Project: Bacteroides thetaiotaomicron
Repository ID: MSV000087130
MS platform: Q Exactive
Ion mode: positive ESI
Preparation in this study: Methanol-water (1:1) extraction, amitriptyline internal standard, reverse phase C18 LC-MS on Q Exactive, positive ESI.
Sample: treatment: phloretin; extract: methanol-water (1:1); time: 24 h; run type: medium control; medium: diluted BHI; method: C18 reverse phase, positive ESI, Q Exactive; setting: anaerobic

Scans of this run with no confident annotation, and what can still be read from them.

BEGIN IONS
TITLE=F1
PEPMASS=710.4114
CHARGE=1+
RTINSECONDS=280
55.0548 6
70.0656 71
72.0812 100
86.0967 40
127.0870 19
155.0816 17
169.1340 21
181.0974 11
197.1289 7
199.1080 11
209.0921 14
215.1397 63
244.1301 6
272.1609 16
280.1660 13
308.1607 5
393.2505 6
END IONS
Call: Likely CC(C)CC(NC(=O)C(NC(=O)C1CCCN1C(=O)C(N)CCC(=O)O)C(C)C)C(=O)NCC(=O)N1CCCC1C(=O)NC(C(=O)O)C(C)C or a close isomer (C33H55N7O10, [M+H]+). Estimated probability 0.74.
Candidates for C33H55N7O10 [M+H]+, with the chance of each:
- 0.74 CC(C)CC(NC(=O)C(NC(=O)C1CCCN1C(=O)C(N)CCC(=O)O)C(C)C)C(=O)NCC(=O)N1CCCC1C(=O)NC(C(=O)O)C(C)C
- 0.26 something else
Peaks:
- 55.0548 = C4H7+
- 70.0656 = C4H8N+
- 72.0812 = C4H10N+
- 86.0967 = C5H12N+
- 127.0870 = C6H11N2O+
- 155.0816 = C7H11N2O2+
- 169.1340 = C9H17N2O+
- 181.0974 = C9H13N2O2+
- 197.1289 = C10H17N2O2+
- 199.1080 = C9H15N2O3+
- 209.0921 = C10H13N2O3+
- 215.1397 = C10H19N2O3+
- 272.1609 = C12H22N3O4+
- 280.1660 = C14H22N3O3+
- 308.1607 = C15H22N3O4+

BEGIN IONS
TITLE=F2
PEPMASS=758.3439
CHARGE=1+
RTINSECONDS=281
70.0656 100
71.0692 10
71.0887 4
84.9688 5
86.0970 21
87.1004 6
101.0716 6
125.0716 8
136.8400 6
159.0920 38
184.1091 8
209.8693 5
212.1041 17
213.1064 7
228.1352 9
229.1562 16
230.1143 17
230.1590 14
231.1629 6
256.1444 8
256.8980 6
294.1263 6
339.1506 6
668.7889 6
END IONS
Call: Small ions: 159.0920 C10H11N2+, 125.0716 C6H9N2O+, 101.0716 C4H9N2O+, 86.0970 C5H12N+, 70.0656 C4H8N+. Formula: undetermined. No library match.

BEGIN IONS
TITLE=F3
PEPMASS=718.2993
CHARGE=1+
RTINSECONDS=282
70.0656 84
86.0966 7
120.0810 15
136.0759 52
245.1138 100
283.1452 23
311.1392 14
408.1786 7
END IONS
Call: Small ions: 136.0759 C8H10NO+, 120.0810 C8H10N+, 86.0966 C5H12N+, 70.0656 C4H8N+. Candidate ion formulas, none certain: C38H44N3O11+ (84% of fragment height). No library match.

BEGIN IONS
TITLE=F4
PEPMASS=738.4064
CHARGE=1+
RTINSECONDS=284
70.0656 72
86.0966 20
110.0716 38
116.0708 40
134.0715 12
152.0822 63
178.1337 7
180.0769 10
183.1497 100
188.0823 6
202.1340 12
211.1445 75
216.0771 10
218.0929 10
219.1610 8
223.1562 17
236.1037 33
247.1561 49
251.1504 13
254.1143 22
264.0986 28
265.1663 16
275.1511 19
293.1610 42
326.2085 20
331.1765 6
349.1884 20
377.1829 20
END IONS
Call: Likely formula C34H55N7O11 ([M+H]+, ion C34H56N7O11+). Estimated probability 0.76.
Candidates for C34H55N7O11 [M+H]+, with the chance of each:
- 0.13 CC(C)CC(NC(=O)C1CCCN1C(=O)C(CC(C)C)NC(=O)C(Cc1cnc[nH]1)NCC(=O)C(O)C(O)C(O)CO)C(=O)N1CCCC1C(=O)O (in silico)
- 0.87 something else
Peaks:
- 70.0656 = C4H8N+
- 86.0966 = C5H12N+
- 110.0716 = C5H8N3+
- 116.0708 = C5H10NO2+
- 134.0715 = C7H8N3+
- 152.0822 = C7H10N3O+
- 178.1337 = C10H16N3+
- 180.0769 = C8H10N3O2+
- 183.1497 = C10H19N2O+
- 188.0823 = C10H10N3O+
- 202.1340 = C12H16N3+
- 211.1445 = C11H19N2O2+
- 216.0771 = C11H10N3O2+
- 218.0929 = C11H12N3O2+
- 219.1610 = C12H19N4+
- 223.1562 = C11H19N4O+
- 236.1037 = C11H14N3O3+
- 247.1561 = C13H19N4O+
- 254.1143 = C11H16N3O4+
- 264.0986 = C12H14N3O4+
- 265.1663 = C13H21N4O2+
- 275.1511 = C14H19N4O2+
- 349.1884 = C17H25N4O4+
- 377.1829 = C18H25N4O5+

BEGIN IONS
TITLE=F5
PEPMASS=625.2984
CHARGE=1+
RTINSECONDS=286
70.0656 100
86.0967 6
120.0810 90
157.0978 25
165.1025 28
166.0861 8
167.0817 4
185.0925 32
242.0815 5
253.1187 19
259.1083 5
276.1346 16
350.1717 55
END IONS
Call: [M+H]+ of C31H40N6O8; a weak lead is NC(=O)CCC(NC(=O)C(N)Cc1ccccc1)C(=O)N1CCCC1C(=O)NC(CO)C(=O)NC(Cc1ccccc1)C(=O)O or something close to it. Estimated probability 0.62.
Candidates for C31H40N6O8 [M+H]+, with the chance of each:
- 0.62 NC(=O)CCC(NC(=O)C(N)Cc1ccccc1)C(=O)N1CCCC1C(=O)NC(CO)C(=O)NC(Cc1ccccc1)C(=O)O
- 0.38 something else
Peaks:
- 70.0656 = C4H8N+
- 86.0967 = C5H12N+
- 120.0810 = C8H10N+
- 157.0978 = C7H13N2O2+
- 165.1025 = C9H13N2O+
- 166.0861 = C9H12NO2+
- 167.0817 = C8H11N2O2+
- 185.0925 = C8H13N2O3+
- 242.0815 = C14H12NO3+
- 253.1187 = C12H17N2O4+
- 259.1083 = C14H15N2O3+
- 276.1346 = C14H18N3O3+
- 350.1717 = C17H24N3O5+

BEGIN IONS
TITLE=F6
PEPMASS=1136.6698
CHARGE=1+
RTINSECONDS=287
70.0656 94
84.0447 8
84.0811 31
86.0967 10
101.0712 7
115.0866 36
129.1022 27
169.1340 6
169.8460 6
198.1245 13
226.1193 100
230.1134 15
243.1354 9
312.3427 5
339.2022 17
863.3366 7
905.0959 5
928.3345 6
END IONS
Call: Small ions: 169.1340 C9H17N2O+, 129.1022 C6H13N2O+, 115.0866 C5H11N2O+, 101.0712 C4H9N2O+, 86.0967 C5H12N+, 84.0811 C5H10N+, 84.0447 C4H6NO+, 70.0656 C4H8N+. Formula: undetermined. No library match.

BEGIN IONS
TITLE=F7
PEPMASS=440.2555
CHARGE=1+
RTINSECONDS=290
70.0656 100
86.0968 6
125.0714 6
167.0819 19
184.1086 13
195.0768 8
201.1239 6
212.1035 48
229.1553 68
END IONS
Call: Candidate ion formulas, none certain: C25H34N3O4+ (88% of fragment height). Top candidate: [M+H]+ of C25H33N3O4. If C25H34N3O4+: peaks explained: 229.1553 C11H21N2O3+, 212.1035 C9H14N3O3+, 201.1239 C9H17N2O3+, 195.0768 C9H11N2O3+, 184.1086 C8H14N3O2+, 167.0819 C8H11N2O2+, 125.0714 C6H9N2O+, 86.0968 C5H12N+, 70.0656 C4H8N+. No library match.

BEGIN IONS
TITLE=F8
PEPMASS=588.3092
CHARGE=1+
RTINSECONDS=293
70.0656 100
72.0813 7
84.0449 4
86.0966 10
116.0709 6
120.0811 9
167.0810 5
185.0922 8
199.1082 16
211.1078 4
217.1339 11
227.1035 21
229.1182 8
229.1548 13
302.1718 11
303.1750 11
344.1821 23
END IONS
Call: Small ions: 120.0811 C8H10N+, 116.0709 C5H10NO2+, 86.0966 C5H12N+, 72.0813 C4H10N+, 70.0656 C4H8N+. Formula: undetermined. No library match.

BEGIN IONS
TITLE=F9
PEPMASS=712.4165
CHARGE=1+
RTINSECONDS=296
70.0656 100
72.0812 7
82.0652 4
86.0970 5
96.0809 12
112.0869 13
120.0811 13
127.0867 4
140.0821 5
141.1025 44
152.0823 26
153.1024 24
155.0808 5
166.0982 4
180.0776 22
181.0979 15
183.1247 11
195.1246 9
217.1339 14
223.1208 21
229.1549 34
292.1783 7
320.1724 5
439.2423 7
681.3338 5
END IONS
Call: Small ions: 153.1024 C8H13N2O+, 152.0823 C7H10N3O+, 141.1025 C7H13N2O+, 140.0821 C6H10N3O+, 120.0811 C8H10N+, 112.0869 C5H10N3+, 96.0809 C6H10N+, 72.0812 C4H10N+, 70.0656 C4H8N+. Formula: undetermined. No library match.

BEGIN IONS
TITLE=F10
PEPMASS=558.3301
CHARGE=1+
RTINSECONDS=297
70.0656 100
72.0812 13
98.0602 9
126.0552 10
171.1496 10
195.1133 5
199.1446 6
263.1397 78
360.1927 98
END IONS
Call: Likely CC(C)C(N)C(=O)NC(C(=O)N1CCCC1C(=O)N1CCCC1C(=O)NC(Cc1ccccc1)C(=O)O)C(C)C or a close isomer (C29H43N5O6, [M+H]+). Estimated probability 0.77.
Candidates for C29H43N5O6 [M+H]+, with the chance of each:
- 0.77 CC(C)C(N)C(=O)NC(C(=O)N1CCCC1C(=O)N1CCCC1C(=O)NC(Cc1ccccc1)C(=O)O)C(C)C
- 0.23 something else
Peaks:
- 70.0656 = C4H8N+
- 72.0812 = C4H10N+
- 98.0602 = C5H8NO+
- 126.0552 = C6H8NO2+
- 171.1496 = C9H19N2O+
- 195.1133 = C10H15N2O2+
- 199.1446 = C10H19N2O2+
- 263.1397 = C14H19N2O3+
- 360.1927 = C19H26N3O4+

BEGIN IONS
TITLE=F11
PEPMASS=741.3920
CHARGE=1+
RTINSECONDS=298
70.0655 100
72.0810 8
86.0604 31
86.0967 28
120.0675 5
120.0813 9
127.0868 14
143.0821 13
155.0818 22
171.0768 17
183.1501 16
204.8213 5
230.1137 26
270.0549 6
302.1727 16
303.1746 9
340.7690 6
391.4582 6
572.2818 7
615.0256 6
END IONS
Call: Tentative composition C36H53N8O9+. This scan alone may not settle the call. Estimated probability 0.55.
Candidates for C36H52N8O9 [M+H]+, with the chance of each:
- 0.18 CCC(C)C(NC(=O)C1CCCN1C(=O)CNC(=O)C1CCCN1C(=O)C(N)Cc1ccccc1)C(=O)N1CCCC1C(=O)NC(CC(N)=O)C(=O)O
- 0.82 something else
Peaks:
- 70.0655 = C4H8N+
- 72.0810 = C4H10N+
- 86.0604 = C4H8NO+
- 86.0967 = C5H12N+
- 120.0813 = C8H10N+
- 127.0868 = C6H11N2O+
- 143.0821 = C6H11N2O2+
- 155.0818 = C7H11N2O2+
- 171.0768 = C7H11N2O3+
- 183.1501 = C10H19N2O+
- 230.1137 = C9H16N3O4+
- 572.2818 = C27H38N7O7+

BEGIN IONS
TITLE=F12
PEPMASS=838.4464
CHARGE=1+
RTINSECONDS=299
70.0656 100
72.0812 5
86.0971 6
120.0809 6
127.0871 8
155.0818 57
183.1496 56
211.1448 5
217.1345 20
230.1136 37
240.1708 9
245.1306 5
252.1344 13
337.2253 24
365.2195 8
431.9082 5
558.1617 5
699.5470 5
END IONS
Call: [M+H]+ of C41H59N9O10; a weak lead is CCC(C)C(NC(=O)C1CCCN1C(=O)CNC(=O)C1CCCN1C(=O)C(Cc1ccccc1)NC(=O)C1CCCN1)C(=O)N1CCCC1C(=O)NC(CC(N)=O)C(=O)O or something close to it. Estimated probability 0.51.
Candidates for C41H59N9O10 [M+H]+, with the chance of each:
- 0.42 CCC(C)C(NC(=O)C1CCCN1C(=O)CNC(=O)C1CCCN1C(=O)C(Cc1ccccc1)NC(=O)C1CCCN1)C(=O)N1CCCC1C(=O)NC(CC(N)=O)C(=O)O
- 0.03 CC(C)CC(NC(=O)C1CCCN1C(=O)CNC(=O)C1CCCN1C(=O)C(Cc1ccccc1)NC(=O)C1CCCN1)C(=O)N1CCCC1C(=O)NC(CC(N)=O)C(=O)O (in silico)
- 0.55 something else
Peaks:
- 70.0656 = C4H8N+
- 72.0812 = C4H10N+
- 86.0971 = C5H12N+
- 120.0809 = C8H10N+
- 127.0871 = C6H11N2O+
- 155.0818 = C7H11N2O2+
- 183.1496 = C10H19N2O+
- 211.1448 = C11H19N2O2+
- 217.1345 = C13H17N2O+
- 230.1136 = C9H16N3O4+
- 240.1708 = C12H22N3O2+
- 252.1344 = C12H18N3O3+

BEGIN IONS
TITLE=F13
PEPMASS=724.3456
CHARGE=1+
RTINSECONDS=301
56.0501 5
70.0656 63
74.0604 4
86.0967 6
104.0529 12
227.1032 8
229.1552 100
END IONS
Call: Small ions: 86.0967 C5H12N+, 70.0656 C4H8N+. Formula: undetermined. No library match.

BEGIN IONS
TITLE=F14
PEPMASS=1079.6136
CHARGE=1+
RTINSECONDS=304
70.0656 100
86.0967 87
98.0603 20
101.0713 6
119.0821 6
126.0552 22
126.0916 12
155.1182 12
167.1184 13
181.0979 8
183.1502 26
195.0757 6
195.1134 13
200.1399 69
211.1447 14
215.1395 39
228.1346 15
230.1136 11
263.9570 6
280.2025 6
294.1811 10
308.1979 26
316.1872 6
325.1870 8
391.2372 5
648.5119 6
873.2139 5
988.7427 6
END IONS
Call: [M+H]+ of C49H82N12O15; a weak lead is CCC(C)C(NC(=O)C(N)CC(N)=O)C(=O)N1CCCC1C(=O)N1CCCC1C(=O)NC(CC(C)C)C(=O)NC(C(=O)NC(CCC(N)=O)C(=O)NC(C(=O)N1CCCC1C(=O)NC(C(=O)O)C(C)C)C(C)O)C(C)O or something close to it. Estimated probability 0.52.
Candidates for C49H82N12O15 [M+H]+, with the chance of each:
- 0.25 CCC(C)C(NC(=O)C(N)CC(N)=O)C(=O)N1CCCC1C(=O)N1CCCC1C(=O)NC(CC(C)C)C(=O)NC(C(=O)NC(CCC(N)=O)C(=O)NC(C(=O)N1CCCC1C(=O)NC(C(=O)O)C(C)C)C(C)O)C(C)O
- 0.75 something else
Peaks:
- 70.0656 = C4H8N+
- 86.0967 = C5H12N+
- 98.0603 = C5H8NO+
- 101.0713 = C4H9N2O+
- 119.0821 = C4H11N2O2+
- 126.0552 = C6H8NO2+
- 126.0916 = C7H12NO+
- 155.1182 = C8H15N2O+
- 167.1184 = C9H15N2O+
- 181.0979 = C9H13N2O2+
- 183.1502 = C10H19N2O+
- 195.1134 = C10H15N2O2+
- 200.1399 = C9H18N3O2+
- 211.1447 = C11H19N2O2+
- 215.1395 = C10H19N2O3+
- 228.1346 = C10H18N3O3+
- 230.1136 = C9H16N3O4+
- 280.2025 = C15H26N3O2+
- 294.1811 = C15H24N3O3+
- 308.1979 = C16H26N3O3+
- 316.1872 = C14H26N3O5+
- 648.5119 = C41H66N3O3+

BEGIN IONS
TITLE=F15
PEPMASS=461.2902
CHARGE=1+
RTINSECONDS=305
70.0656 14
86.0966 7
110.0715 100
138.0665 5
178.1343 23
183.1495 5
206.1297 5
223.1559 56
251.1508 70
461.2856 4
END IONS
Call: Small ions: 138.0665 C6H8N3O+, 110.0715 C5H8N3+, 86.0966 C5H12N+, 70.0656 C4H8N+. Formula: undetermined. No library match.

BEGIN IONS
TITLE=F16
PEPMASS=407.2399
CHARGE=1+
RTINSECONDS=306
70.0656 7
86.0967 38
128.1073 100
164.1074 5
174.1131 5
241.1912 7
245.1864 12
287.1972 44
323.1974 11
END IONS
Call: Neutral losses: C6H10O5 to 245.1864. Candidate ion formulas, none certain: C18H35N2O8+ (91% of fragment height). If C18H35N2O8+: peaks explained: 323.1974 C17H27N2O4+, 287.1972 C14H27N2O4+, 245.1864 C12H25N2O3+, 241.1912 C13H25N2O2+, 174.1131 C8H16NO3+, 164.1074 C10H14NO+, 128.1073 C7H14NO+, 86.0967 C5H12N+, 70.0656 C4H8N+. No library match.

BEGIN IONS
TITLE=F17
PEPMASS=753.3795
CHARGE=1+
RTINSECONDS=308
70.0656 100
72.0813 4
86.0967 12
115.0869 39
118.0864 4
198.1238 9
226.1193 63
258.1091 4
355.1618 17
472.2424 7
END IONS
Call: Likely formula C33H52N8O12 ([M+H]+, ion C33H53N8O12+). Estimated probability 0.78.
Candidates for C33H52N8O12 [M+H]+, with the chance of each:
- 0.06 CC(C)CC(NC(=O)CNC(=O)C1CCC(=O)N1)C(=O)N1CCCC1C(=O)NC(CCC(N)=O)C(=O)NC(CCC(=O)O)C(=O)NC(C(=O)O)C(C)C (in silico)
- 0.04 CCC(C)C(NC(=O)CNC(=O)C1CCC(=O)N1)C(=O)N1CCCC1C(=O)NC(CCC(N)=O)C(=O)NC(CCC(=O)O)C(=O)NC(C(=O)O)C(C)C (in silico)
- 0.90 something else
Peaks:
- 70.0656 = C4H8N+
- 72.0813 = C4H10N+
- 86.0967 = C5H12N+
- 115.0869 = C5H11N2O+
- 118.0864 = C5H12NO2+
- 198.1238 = C9H16N3O2+
- 226.1193 = C10H16N3O3+
- 258.1091 = C10H16N3O5+

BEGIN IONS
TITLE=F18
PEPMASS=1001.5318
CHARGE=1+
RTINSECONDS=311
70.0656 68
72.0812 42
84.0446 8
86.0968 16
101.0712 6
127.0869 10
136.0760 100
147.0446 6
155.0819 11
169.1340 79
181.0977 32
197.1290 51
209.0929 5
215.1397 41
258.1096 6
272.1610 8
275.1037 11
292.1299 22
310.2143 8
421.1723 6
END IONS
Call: Likely CC(C)CC(NC(=O)C(NC(=O)C1CCCN1C(=O)C(CCC(=O)O)NC(=O)C(CCC(N)=O)NC(=O)C(N)Cc1ccc(O)cc1)C(C)C)C(=O)NCC(=O)N1CCCC1C(=O)NC(C(=O)O)C(C)C or a close isomer (C47H72N10O14, [M+H]+). Estimated probability 0.74.
Candidates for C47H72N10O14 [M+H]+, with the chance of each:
- 0.74 CC(C)CC(NC(=O)C(NC(=O)C1CCCN1C(=O)C(CCC(=O)O)NC(=O)C(CCC(N)=O)NC(=O)C(N)Cc1ccc(O)cc1)C(C)C)C(=O)NCC(=O)N1CCCC1C(=O)NC(C(=O)O)C(C)C
- 0.26 something else
Peaks:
- 70.0656 = C4H8N+
- 72.0812 = C4H10N+
- 84.0446 = C4H6NO+
- 86.0968 = C5H12N+
- 101.0712 = C4H9N2O+
- 127.0869 = C6H11N2O+
- 136.0760 = C8H10NO+
- 147.0446 = C9H7O2+
- 155.0819 = C7H11N2O2+
- 169.1340 = C9H17N2O+
- 181.0977 = C9H13N2O2+
- 197.1290 = C10H17N2O2+
- 209.0929 = C10H13N2O3+
- 215.1397 = C10H19N2O3+
- 272.1610 = C12H22N3O4+
- 292.1299 = C14H18N3O4+

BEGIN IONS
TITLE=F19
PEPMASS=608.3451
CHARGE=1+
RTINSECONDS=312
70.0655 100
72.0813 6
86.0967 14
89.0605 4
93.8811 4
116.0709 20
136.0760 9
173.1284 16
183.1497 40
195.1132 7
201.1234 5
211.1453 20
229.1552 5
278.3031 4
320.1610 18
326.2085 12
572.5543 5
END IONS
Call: Likely formula C28H45N7O8 ([M+H]+, ion C28H46N7O8+). Estimated probability 0.76.
Peaks:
- 70.0655 = C4H8N+
- 72.0813 = C4H10N+
- 86.0967 = C5H12N+
- 116.0709 = C5H10NO2+
- 136.0760 = C8H10NO+
- 173.1284 = C8H17N2O2+
- 183.1497 = C10H19N2O+
- 195.1132 = C10H15N2O2+
- 201.1234 = C9H17N2O3+
- 211.1453 = C11H19N2O2+
- 229.1552 = C11H21N2O3+
- 320.1610 = C16H22N3O4+
